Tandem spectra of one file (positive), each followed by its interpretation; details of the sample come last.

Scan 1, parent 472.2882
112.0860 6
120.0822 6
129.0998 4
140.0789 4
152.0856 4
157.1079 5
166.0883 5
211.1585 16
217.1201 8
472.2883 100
By mass alone: 157.1079 C6H13N4O+. tR 0.8 min.

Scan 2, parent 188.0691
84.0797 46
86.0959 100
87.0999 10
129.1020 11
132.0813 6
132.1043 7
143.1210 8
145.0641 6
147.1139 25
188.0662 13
By mass alone: 132.0813 C9H10N+, 84.0797 C5H10N+. Commonly read as 84.0797 (lysine or pipecolate immonium), though other structures fit. tR 0.8 min.

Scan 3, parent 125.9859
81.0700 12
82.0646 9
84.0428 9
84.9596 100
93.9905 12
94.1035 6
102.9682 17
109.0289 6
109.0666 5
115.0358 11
Likely calcium adduct ion: CaC3H4NO2+. tR 1.5 min.

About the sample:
Organism or sample type: Eggerthella lenta
Acquired on: maXis
Study design: Thirty isolates of Eggerthella lenta and a few related species were grown for 72 h in ISP2 medium with 1% arginine under anaerobic conditions. Each isolate was analysed in triplicate by untargeted LC-MS, with blanks included. The design compares metabolite profiles across strains.
Preparation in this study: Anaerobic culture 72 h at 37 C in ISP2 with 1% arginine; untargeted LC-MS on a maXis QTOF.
Medium: ISP2 with 1% arginine
Strain: 22C
Time: 72 h
Method: maXis
Setting: anaerobic, 37 C
Data set: UCSF E lenta cultures of 30 isolates
